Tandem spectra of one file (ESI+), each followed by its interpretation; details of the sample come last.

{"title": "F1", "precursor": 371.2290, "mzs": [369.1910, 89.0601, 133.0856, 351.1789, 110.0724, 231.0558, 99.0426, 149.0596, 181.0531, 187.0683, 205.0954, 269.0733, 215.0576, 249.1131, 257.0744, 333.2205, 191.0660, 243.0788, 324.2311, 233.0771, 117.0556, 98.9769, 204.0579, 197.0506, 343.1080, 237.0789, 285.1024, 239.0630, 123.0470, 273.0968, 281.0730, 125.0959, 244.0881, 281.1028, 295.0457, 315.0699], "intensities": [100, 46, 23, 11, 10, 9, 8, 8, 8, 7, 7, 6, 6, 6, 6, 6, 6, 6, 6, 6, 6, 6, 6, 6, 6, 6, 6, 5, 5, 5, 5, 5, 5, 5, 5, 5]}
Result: Best ion formula, uncertain: C16H35O9+. This scan alone may not settle the call. RT 2.8 min.

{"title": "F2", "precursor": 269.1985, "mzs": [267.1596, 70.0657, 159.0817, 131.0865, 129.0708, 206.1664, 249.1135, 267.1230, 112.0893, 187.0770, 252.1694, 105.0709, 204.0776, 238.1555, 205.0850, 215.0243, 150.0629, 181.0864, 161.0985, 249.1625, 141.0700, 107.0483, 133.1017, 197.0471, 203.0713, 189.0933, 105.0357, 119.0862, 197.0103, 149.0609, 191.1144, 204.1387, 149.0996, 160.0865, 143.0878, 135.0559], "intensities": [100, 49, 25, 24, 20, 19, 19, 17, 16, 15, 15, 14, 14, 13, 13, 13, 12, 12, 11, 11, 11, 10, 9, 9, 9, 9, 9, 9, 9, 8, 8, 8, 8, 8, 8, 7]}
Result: Neutral losses: CH5N to 238.1555. Fragments with one fitting formula: 70.0657 C4H8N+. Possible markers: 70.0657 (proline immonium). RT 2.9 min.

{"title": "F3", "precursor": 467.1917, "mzs": [467.1912, 283.1536, 281.1375, 239.1269, 251.1288, 465.2088, 449.1852, 181.0502, 265.1388, 266.1463, 225.1113, 267.1187, 249.1182, 267.1570, 151.0409, 320.1032, 153.1286, 284.1567, 282.1436, 261.1178, 123.0452, 167.0743, 265.1063, 180.1047, 137.0584, 285.0668, 233.0790, 251.0943, 237.1091, 239.0889, 255.1228, 151.0744, 283.0986, 279.1217, 207.0985, 235.0854], "intensities": [100, 23, 13, 8, 8, 8, 7, 6, 5, 5, 5, 4, 4, 4, 4, 3, 3, 3, 3, 3, 3, 3, 3, 3, 3, 3, 3, 3, 2, 2, 2, 2, 2, 2, 2, 2], "assignment": ["C21H32NaO10+ (precursor)", "", "", "", "C14H19O4+", "", "", "C9H9O4+", "C13H22NaO4+", "", "", "C12H20NaO5+", "", "", "C8H7O3+", "", "C10H17O+", "", "", "", "C7H7O2+", "", "", "", "", "", "", "C13H15O5+", "C11H18NaO4+", "", "", "", "", "", "C10H16NaO3+", ""]}
Result: [M+Na]+ of C21H32O10; probably dihydrophaseic acid 4-O-glucoside, CC(C=CC1(O)C2(C)COC1(C)CC(OC1OC(CO)C(O)C(O)C1O)C2)=CC(=O)O or a near isomer. Another ion of the same compound would help confirm this. RT 2.9 min.

{"title": "F4", "precursor": 445.2082, "mzs": [265.1464, 233.0786, 193.0865, 247.1331, 285.1338, 175.0758, 266.1477, 187.1105, 111.0444, 173.1337, 181.0507, 163.1152, 229.1216, 217.1247, 159.0830, 145.1023, 159.1193, 189.0922, 261.1100, 199.1138, 194.0892, 181.1219, 203.0526, 209.1207, 227.1244, 443.2776, 211.1119, 201.1284, 183.1187, 267.1575, 443.2325, 161.0991, 205.1252, 147.0808, 385.1273, 259.0887], "intensities": [100, 33, 26, 25, 25, 19, 18, 18, 13, 12, 12, 11, 11, 11, 10, 10, 10, 9, 9, 9, 8, 8, 8, 8, 8, 8, 8, 8, 7, 7, 7, 6, 6, 6, 6, 6], "assignment": ["C15H21O4+", "C13H13O4+", "C11H13O3+", "C15H19O3+", "C14H21O6+", "C11H11O2+", "", "C13H15O+", "C6H7O2+", "C13H17+", "C9H9O4+", "", "C15H17O2+", "C14H17O2+", "", "C11H13+", "", "C12H13O2+", "", "C14H15O+", "", "C11H17O2+", "", "", "", "", "C15H15O+", "C14H17O+", "C14H15+", "C15H23O4+", "", "", "", "C10H11O+", "", ""]}
Result: [M+H]+ of C21H32O10; probably dihydrophaseic acid 4-O-glucoside, CC(C=CC1(O)C2(C)COC1(C)CC(OC1OC(CO)C(O)C(O)C1O)C2)=CC(=O)O or a near isomer. Class: Prenol lipids. RT 2.9 min.
Ranked candidates for C21H32O10 [M+H]+: dihydrophaseic acid 4-O-glucoside, CC(C=CC1(O)C2(C)COC1(C)CC(OC1OC(CO)C(O)C(O)C1O)C2)=CC(=O)O (0.79); CC(C=CC1(O)C2(C)COC1(C)CC(O)C2)=CC(=O)OC1OC(CO)C(O)C(O)C1O (0.05); something else (0.16)

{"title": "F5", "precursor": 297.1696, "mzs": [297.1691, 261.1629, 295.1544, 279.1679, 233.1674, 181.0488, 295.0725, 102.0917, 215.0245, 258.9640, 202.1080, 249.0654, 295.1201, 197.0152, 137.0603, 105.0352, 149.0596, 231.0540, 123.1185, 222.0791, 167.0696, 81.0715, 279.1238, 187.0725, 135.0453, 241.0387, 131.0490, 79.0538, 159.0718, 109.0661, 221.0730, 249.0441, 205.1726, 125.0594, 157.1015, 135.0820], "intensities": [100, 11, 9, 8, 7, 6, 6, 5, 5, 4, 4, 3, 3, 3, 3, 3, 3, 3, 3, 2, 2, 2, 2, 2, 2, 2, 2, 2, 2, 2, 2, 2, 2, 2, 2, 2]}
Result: Fragments with one fitting formula: 123.1185 C9H15+, 81.0715 C6H9+. RT 2.9 min.

{"title": "F6", "precursor": 432.2822, "mzs": [133.0869, 89.0598, 177.1138, 249.0659, 231.0550, 415.2571, 221.1407, 134.0905, 233.0811, 213.0473, 87.0450, 355.1379, 131.0710, 229.0769, 371.2317, 123.0457, 202.1102, 327.2020, 232.0599, 275.0818, 193.0902, 178.1154, 275.1092, 155.0711, 90.0638, 239.1472, 287.0818, 273.1019, 247.0903, 185.0844, 416.2607, 429.2125, 107.0494, 217.0802, 186.1200, 371.1550], "intensities": [100, 89, 39, 21, 19, 17, 8, 7, 6, 6, 5, 5, 4, 4, 4, 3, 3, 3, 3, 3, 3, 3, 3, 3, 3, 3, 3, 3, 3, 3, 3, 3, 2, 2, 2, 2], "assignment": ["C6H13O3+ (piece *CCOCCOCCO)", "C4H9O2+ (piece *CCOCCO)", "C8H17O4+ (piece *CCOCCOCCOCCO)", "", "", "C18H39O10+", "", "", "", "", "C4H7O2+", "", "C6H11O3+", "", "", "", "", "", "", "", "", "", "", "", "", "", "", "", "", "", "", "", "", "", "", ""]}
Result: Likely Nonaethylene glycol, OCCOCCOCCOCCOCCOCCOCCOCCOCCO (C18H38O10, [M+NH4]+). Class: Organooxygen compounds. RT 2.9 min.
Ranked candidates for C18H38O10 [M+NH4]+: Nonaethylene glycol, OCCOCCOCCOCCOCCOCCOCCOCCOCCO (0.86); something else (0.14)

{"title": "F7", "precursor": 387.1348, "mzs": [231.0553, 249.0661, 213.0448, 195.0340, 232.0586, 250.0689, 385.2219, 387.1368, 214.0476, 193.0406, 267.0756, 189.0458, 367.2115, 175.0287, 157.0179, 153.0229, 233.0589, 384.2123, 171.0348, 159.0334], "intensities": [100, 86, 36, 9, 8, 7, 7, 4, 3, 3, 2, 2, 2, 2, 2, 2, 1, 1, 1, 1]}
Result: Formula candidates: C20H20FN2O5+, score 0.09. RT 2.9 min.

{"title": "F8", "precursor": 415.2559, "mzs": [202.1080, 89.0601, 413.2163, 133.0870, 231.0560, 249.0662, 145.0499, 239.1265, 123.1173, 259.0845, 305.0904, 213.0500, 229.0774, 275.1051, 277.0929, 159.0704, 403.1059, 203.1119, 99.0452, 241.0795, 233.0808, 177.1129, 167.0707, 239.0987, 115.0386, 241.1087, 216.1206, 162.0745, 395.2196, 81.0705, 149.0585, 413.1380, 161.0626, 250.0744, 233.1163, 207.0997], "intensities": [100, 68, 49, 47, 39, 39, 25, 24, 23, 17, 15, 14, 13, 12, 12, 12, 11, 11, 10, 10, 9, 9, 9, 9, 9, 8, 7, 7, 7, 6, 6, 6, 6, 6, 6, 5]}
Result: Best ion formula, uncertain: C18H39O10+. Much of the strong signal is not assigned to this ion. RT 3.0 min.

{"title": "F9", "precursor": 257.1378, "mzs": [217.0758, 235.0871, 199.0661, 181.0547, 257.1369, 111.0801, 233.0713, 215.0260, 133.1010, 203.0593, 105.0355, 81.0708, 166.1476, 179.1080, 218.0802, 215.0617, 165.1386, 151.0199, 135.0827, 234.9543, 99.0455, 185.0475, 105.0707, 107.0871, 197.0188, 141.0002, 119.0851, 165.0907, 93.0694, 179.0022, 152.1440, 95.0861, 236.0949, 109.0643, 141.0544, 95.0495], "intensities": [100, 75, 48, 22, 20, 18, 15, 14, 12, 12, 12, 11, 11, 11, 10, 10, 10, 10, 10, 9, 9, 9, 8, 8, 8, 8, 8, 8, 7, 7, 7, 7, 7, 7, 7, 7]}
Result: Neutral losses: C6H10O4 to 111.0801. Fragments with one fitting formula: 152.1440 C10H18N+, 107.0871 C8H11+, 95.0861 C7H11+, 81.0708 C6H9+. RT 3.0 min.

{"title": "F10", "precursor": 459.2824, "mzs": [89.0597, 133.0866, 249.1126, 177.1130, 457.2454, 246.1356, 233.0796, 235.0845, 217.0768, 181.0499, 281.1062, 167.0715, 299.1157, 158.9968, 90.0646, 320.1028, 253.1411, 149.0633, 251.1254, 267.1613, 329.1072, 199.0673, 457.1801, 456.2260, 297.1039, 229.0776, 317.1338, 134.0893, 257.0932, 299.0873, 201.0423, 223.0965, 315.1136, 301.1349, 339.1129, 161.0977], "intensities": [100, 95, 36, 19, 16, 15, 15, 14, 13, 12, 11, 10, 10, 9, 8, 8, 8, 8, 8, 8, 7, 7, 7, 7, 7, 7, 7, 7, 7, 7, 6, 6, 6, 6, 6, 6], "assignment": ["C4H9O2+ (piece *CCOCCO)", "C6H13O3+ (piece *CCOCCOCCO)", "C14H17O4+", "C8H17O4+ (piece *CCOCCOCCOCCO)", "", "", "C13H13O4+", "", "", "C9H9O4+", "", "C9H11O3+", "", "", "", "", "", "", "C14H19O4+", "", "", "", "", "", "", "", "", "", "", "", "", "C12H15O4+", "", "", "", "C11H13O+"]}
Result: Likely decaethylene glycol, OCCOCCOCCOCCOCCOCCOCCOCCOCCOCCO (C20H42O11, [M+H]+). RT 3.1 min.
Ranked candidates for C20H42O11 [M+H]+: decaethylene glycol, OCCOCCOCCOCCOCCOCCOCCOCCOCCOCCO (0.79); something else (0.21)

{"title": "F11", "precursor": 605.2234, "mzs": [605.2239, 249.1147, 291.1236, 365.1376, 250.1155, 495.1566, 251.1214, 167.0715, 323.1490, 337.1110, 320.1045, 590.1970, 307.1542, 181.0513, 521.1883, 415.1418, 397.1272, 292.1281, 445.1877, 496.1610, 321.1280, 366.1397, 265.1447, 329.1090, 195.1045, 602.7207, 443.1703, 477.1463, 219.1021, 231.1039, 293.1324, 337.1665, 187.0770, 602.2130, 339.1790, 295.1554], "intensities": [100, 14, 7, 4, 4, 4, 3, 3, 3, 3, 2, 2, 2, 2, 1, 1, 1, 1, 1, 1, 1, 1, 1, 1, 1, 1, 1, 1, 1, 1, 1, 1, 1, 1, 1, 1], "assignment": ["C28H38NaO13+ (precursor)", "C14H17O4+", "", "C20H22NaO5+", "", "", "", "C9H11O3+", "", "", "", "", "", "C9H9O4+", "", "", "C20H22NaO7+", "", "", "", "", "", "C15H21O4+", "C11H21O11+", "", "", "", "", "C13H15O3+", "C14H15O3+", "", "", "C12H11O2+", "", "", ""]}
Result: [M+Na]+ of C28H38O13; a weak lead is Lyoniresinol 9'-glucoside, COc1cc(C2c3c(cc(OC)c(O)c3OC)CC(CO)C2COC2OC(CO)C(O)C(O)C2O)cc(OC)c1O or something close to it. This scan alone may not settle the call. RT 3.1 min.
Ranked candidates for C28H38O13 [M+Na]+: Lyoniresinol 9'-glucoside, COc1cc(C2c3c(cc(OC)c(O)c3OC)CC(CO)C2COC2OC(CO)C(O)C(O)C2O)cc(OC)c1O (0.52); something else (0.48)

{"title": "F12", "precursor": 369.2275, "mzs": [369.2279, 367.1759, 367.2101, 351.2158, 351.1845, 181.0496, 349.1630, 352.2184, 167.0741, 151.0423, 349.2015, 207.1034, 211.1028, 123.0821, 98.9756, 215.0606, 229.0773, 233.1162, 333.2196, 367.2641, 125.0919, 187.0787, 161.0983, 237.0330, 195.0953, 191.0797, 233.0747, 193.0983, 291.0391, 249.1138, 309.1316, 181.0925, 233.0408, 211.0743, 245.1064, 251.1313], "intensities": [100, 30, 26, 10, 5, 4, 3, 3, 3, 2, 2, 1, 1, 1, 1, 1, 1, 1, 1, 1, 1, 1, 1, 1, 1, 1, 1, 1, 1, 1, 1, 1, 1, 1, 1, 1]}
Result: Ion C18H34NaO6+, likely [M+Na]+ of C18H34O6; structure open. RT 3.1 min.

{"title": "F13", "precursor": 226.1825, "mzs": [98.0604, 116.0718, 226.1819, 87.0446, 174.9873, 184.9711, 123.0816, 105.0340, 70.0658, 105.0698, 149.0969, 121.1009, 151.1139, 215.0244, 95.0516, 109.0657, 161.0951, 95.0857, 93.0710, 149.0582, 156.9762, 121.0349, 97.0643, 91.0543, 96.0793, 133.1001, 207.1508, 119.0867, 125.0981, 202.9853, 81.0694, 99.0438, 107.0474, 201.0444, 178.9989, 206.1543], "intensities": [100, 38, 36, 28, 22, 21, 18, 15, 14, 14, 13, 10, 9, 8, 8, 8, 8, 7, 7, 7, 7, 7, 7, 6, 6, 6, 6, 6, 6, 5, 5, 5, 5, 5, 5, 4], "assignment": ["C5H8NO+", "C5H10NO2+", "C13H24NO2+ (precursor)", "C4H7O2+", "", "", "C8H11O+", "C7H5O+", "C4H8N+", "C8H9+", "C10H13O+", "C9H13+", "", "", "", "C7H9O+", "", "C7H11+", "C7H9+", "", "", "", "C6H9O+", "C7H7+", "C6H10N+", "C10H13+", "", "C9H11+", "C8H13O+", "", "C6H9+", "C5H7O2+", "C7H7O+", "", "", ""]}
Result: Ion C13H24NO2+, likely [M+H]+ of C13H23NO2; structure open. RT 3.2 min.

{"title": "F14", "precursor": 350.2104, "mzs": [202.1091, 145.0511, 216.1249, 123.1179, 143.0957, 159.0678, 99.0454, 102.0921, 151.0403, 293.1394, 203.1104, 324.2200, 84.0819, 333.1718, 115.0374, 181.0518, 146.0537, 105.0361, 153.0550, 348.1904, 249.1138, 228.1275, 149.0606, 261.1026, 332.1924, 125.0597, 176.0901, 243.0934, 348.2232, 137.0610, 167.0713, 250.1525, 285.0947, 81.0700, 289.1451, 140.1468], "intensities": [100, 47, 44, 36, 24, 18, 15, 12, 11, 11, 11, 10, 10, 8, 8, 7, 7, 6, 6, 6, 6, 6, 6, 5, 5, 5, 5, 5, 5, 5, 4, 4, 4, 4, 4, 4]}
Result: Fragments with one fitting formula: 123.1179 C9H15+, 84.0819 C5H10N+. Formula candidates: C16H33NO5P+, score 0.34. RT 3.2 min.

{"title": "F15", "precursor": 503.3095, "mzs": [133.0871, 89.0602, 267.1600, 265.1435, 261.1112, 500.2046, 177.1131, 501.2104, 291.1241, 181.0531, 87.0437, 251.1271, 265.1073, 295.1534, 279.1231, 247.0947, 233.0761, 275.0877, 134.0909, 268.1599, 263.1293, 259.0876, 283.1537, 277.1059, 266.1467, 292.1271, 258.0860, 185.0809, 181.0897, 323.1450, 255.0736, 353.1086, 339.1176, 207.1018, 175.1000, 211.0755], "intensities": [100, 95, 56, 41, 33, 32, 29, 23, 22, 20, 15, 15, 15, 13, 13, 12, 12, 9, 9, 9, 9, 8, 8, 8, 8, 8, 7, 7, 6, 6, 6, 6, 6, 5, 5, 5], "assignment": ["C6H13O3+ (piece *CCOCCOCCO)", "C4H9O2+ (piece *CCOCCO)", "C15H23O4+", "C15H21O4+", "C15H17O4+", "", "C8H17O4+ (piece *CCOCCOCCOCCO)", "", "", "", "C4H7O2+", "C14H19O4+", "C14H17O5+", "", "", "C14H15O4+", "", "", "", "", "C15H19O4+", "", "", "", "", "", "", "C9H13O4+", "", "", "C8H15O9+", "", "", "C12H15O3+", "", "C14H11O2+"]}
Result: Likely undecaethylene glycol, OCCOCCOCCOCCOCCOCCOCCOCCOCCOCCOCCO (C22H46O12, [M+H]+). Class: Organooxygen compounds. This scan alone may not settle the call. RT 3.2 min.
Ranked candidates for C22H46O12 [M+H]+: undecaethylene glycol, OCCOCCOCCOCCOCCOCCOCCOCCOCCOCCOCCO (0.78); something else (0.22)

{"title": "F16", "precursor": 575.2139, "mzs": [575.2142, 249.1147, 495.1578, 250.1178, 251.1213, 496.1605, 363.1310, 440.1619, 477.1473, 506.1841, 167.0718, 337.1083, 443.1724, 560.1938, 348.1260, 480.1354, 459.1393, 307.1528, 219.1030, 440.6648, 181.0515, 397.1277, 498.1484, 506.6863, 187.0767, 478.1485, 231.1002, 365.1398, 507.1886, 519.1597, 462.1237, 237.1147], "intensities": [100, 22, 11, 5, 3, 3, 2, 2, 2, 2, 2, 2, 1, 1, 1, 1, 1, 1, 1, 1, 1, 1, 1, 1, 1, 1, 1, 1, 1, 1, 1, 1], "assignment": ["C27H36NaO12+ (precursor)", "C14H17O4+", "", "", "", "", "C15H23O10+", "", "", "", "C9H11O3+", "", "", "", "", "", "", "", "C13H15O3+", "", "", "", "", "", "", "", "", "", "", "", "", ""]}
Result: [M+Na]+ of C27H36O12; probably Lyoniside, COc1cc(C2c3c(cc(OC)c(O)c3OC)CC(CO)C2COC2OCC(O)C(O)C2O)cc(OC)c1O or a near isomer. RT 3.2 min.
Ranked candidates for C27H36O12 [M+Na]+: Lyoniside, COc1cc(C2c3c(cc(OC)c(O)c3OC)CC(CO)C2COC2OCC(O)C(O)C2O)cc(OC)c1O (0.25); COc1cc(C2c3c(cc(OC)c(OC4OCC(O)C(O)C4O)c3OC)CC(CO)C2CO)cc(OC)c1O (0.05); something else (0.70)

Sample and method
Organism: Homo sapiens
MS platform: impact
Sample: material: Stool; method: C18 RP-UHPLC, positive mode, Bruker Maxis Impact
Study: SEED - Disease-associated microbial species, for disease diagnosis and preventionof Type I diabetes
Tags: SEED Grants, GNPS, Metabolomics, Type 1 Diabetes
